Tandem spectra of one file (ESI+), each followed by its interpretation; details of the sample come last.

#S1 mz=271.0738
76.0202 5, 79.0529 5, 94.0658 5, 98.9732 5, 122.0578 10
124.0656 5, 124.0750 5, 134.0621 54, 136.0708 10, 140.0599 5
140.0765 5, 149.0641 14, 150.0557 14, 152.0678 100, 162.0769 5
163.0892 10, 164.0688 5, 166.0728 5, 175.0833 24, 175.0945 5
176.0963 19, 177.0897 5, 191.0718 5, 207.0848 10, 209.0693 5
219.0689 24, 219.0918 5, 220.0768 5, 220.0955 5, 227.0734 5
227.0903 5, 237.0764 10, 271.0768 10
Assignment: Composition C11H15N2O4S+; not identified further. A better scan would help confirm this. RT 233 s.

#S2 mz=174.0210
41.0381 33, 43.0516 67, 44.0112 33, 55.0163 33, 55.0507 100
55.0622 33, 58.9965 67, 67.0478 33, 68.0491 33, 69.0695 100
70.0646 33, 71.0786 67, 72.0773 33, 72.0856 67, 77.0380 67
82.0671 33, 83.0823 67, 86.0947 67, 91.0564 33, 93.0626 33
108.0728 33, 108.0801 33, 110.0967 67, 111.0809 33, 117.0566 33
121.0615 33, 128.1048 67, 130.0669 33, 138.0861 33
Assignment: Tentative composition C6H8NO3S+. Another ion of the same compound would help confirm this. Some main peaks are unassigned, so the spectrum may be mixed. RT 231 s.

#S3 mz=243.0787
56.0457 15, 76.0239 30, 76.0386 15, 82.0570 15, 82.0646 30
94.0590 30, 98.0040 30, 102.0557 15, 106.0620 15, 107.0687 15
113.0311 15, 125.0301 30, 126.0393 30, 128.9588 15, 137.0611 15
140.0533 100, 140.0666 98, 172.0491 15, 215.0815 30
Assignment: Fragments with one fitting formula: 102.0557 C4H8NO2+, 76.0386 C2H6NO2+. No formula scored well. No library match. RT 234 s.

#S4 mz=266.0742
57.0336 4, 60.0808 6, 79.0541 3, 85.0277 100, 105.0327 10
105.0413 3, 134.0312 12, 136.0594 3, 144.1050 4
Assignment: Fragments with one fitting formula: 60.0808 C3H10N+. Tentative formulas, best first: C9H13N3NaO5+ (score 0.10, explains 80%). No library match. The spectrum may be mixed. RT 234 s.

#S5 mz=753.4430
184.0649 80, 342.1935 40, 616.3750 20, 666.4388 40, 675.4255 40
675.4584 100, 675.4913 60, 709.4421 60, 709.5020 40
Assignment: Tentative formulas, best first: C47H65N2O2S2+ (score 0.12, explains 90%). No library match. RT 230 s.

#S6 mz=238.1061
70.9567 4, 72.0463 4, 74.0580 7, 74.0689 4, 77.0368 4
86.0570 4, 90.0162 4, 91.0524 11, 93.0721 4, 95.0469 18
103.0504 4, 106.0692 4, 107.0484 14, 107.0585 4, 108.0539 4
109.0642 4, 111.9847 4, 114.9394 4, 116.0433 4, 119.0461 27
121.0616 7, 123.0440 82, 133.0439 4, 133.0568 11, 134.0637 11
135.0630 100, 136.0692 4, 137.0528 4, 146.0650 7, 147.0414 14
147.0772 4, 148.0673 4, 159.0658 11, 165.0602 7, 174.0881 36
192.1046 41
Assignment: Composition C12H16NO4+; not identified further. Some main peaks are unassigned, so the spectrum may be mixed. RT 232 s.

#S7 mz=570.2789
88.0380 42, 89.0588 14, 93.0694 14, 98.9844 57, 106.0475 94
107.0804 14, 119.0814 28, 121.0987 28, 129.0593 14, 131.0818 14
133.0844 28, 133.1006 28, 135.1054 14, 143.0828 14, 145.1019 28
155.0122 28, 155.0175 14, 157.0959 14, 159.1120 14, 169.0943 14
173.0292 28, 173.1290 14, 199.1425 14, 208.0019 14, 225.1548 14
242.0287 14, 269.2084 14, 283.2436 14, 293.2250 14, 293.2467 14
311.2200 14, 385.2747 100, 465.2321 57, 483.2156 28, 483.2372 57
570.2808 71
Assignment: Probably LPS 22:6, C28H44NO9P, as [M+H]+. RT 234 s.

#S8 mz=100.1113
43.0176 33, 44.0168 67, 55.0549 100 <C4H7+ loss of C2H7N>, 58.0644 33 <C3H8N+ loss of C3H6>
Assignment: Ion C6H14N+, likely [M+H]+ of C6H13N; structure open. Confidence 0.77. RT 234 s.
Chance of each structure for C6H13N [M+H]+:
  Hexamethyleneimine, C1CCCNCC1, p=0.30
  2-ethylbut-3-en-1-amine, C=CC(CC)CN, p=0.08
  N,N,2-trimethylcyclopropan-1-amine, CC1CC1N(C)C, p=0.08
  none of these, p=0.54

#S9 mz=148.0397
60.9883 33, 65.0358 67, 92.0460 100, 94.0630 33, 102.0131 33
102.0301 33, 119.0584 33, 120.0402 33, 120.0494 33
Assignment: Tentative composition C8H6NO2+. A better scan would help confirm this. Some main peaks are unassigned, so the spectrum may be mixed. The spectrum may be mixed. RT 230 s.

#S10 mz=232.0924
41.0390 2, 43.0185 5 <C2H3O+ loss of C6H11N3O4>, 45.0351 4, 55.0184 12 <C3H3O+ loss of C5H11N3O4>, 57.0347 10 <C3H5O+ loss of C5H9N3O4>
61.0278 2, 69.0346 8 <C4H5O+ loss of C4H9N3O4>, 71.0124 5 <C3H3O2+ loss of C5H11N3O3>, 73.0265 13, 85.0264 17
87.0427 2, 88.0235 2, 97.0271 12, 100.0512 100 <C3H6N3O+ loss of C5H8O4>, 103.0375 2
115.0389 2, 133.0504 4, 133.0909 4, 146.0548 2, 160.0617 2
160.0723 5 <C5H10N3O3+ loss of C3H4O2>, 161.0873 39
Assignment: Tentative composition C8H14N3O5+. Confidence 0.59. RT 231 s.

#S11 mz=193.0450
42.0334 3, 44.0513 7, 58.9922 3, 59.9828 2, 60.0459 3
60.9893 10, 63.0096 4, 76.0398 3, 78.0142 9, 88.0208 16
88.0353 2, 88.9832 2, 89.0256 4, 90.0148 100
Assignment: Composition C6H11N2O3S+; not identified further. The selected precursor is its M+2 isotope peak. RT 232 s.

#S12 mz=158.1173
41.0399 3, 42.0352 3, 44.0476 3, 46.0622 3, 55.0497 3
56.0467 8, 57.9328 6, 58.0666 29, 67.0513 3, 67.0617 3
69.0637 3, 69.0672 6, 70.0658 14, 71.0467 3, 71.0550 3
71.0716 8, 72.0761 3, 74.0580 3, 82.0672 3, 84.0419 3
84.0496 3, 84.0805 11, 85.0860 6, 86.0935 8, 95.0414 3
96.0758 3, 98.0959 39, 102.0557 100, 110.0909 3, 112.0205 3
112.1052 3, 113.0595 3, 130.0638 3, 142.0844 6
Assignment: Mass differences fit C4H8 to 102.0557, C2H4O2 to 98.0959. Tentative formulas, best first: C8H16NO2+ (score 0.58, explains 46%). Top candidate: [M+H]+ of C8H15NO2. Under C8H16NO2+: fragment formulas: 102.0557 C4H8NO2+, 98.0959 C6H12N+, 84.0805 C5H10N+, 70.0658 C4H8N+. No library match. RT 230 s.

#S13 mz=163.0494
44.0504 33, 68.0121 67 <C3H2NO+ loss of C5H5NO>, 135.0548 100 <C7H7N2O+ loss of CO>, 135.0728 33
Assignment: Tentative composition C8H7N2O2+. Confidence 0.52. RT 234 s.
Chance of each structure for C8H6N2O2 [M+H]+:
  1H-Benzimidazole-2-carboxylic acid, O=C(O)c1nc2ccccc2[nH]1, p=0.29
  none of these, p=0.71

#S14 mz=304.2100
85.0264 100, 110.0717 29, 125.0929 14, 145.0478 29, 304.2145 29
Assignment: Composition C15H30NO5+; not identified further. A better scan would help confirm this. Some main peaks are unassigned, so the spectrum may be mixed. RT 234 s.

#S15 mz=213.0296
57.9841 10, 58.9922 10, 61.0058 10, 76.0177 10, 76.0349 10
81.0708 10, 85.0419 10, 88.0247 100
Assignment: Composition C6H10N2NaO3S+; not identified further. Another ion of the same compound would help confirm this. RT 231 s.

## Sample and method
Sample origin: Homo sapiens
Mass spectrometer: ABI Sciex 6600 TripleTOF
Strain: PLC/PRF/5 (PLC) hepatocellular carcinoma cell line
Genotype: wild type
Material: Cultured cells
This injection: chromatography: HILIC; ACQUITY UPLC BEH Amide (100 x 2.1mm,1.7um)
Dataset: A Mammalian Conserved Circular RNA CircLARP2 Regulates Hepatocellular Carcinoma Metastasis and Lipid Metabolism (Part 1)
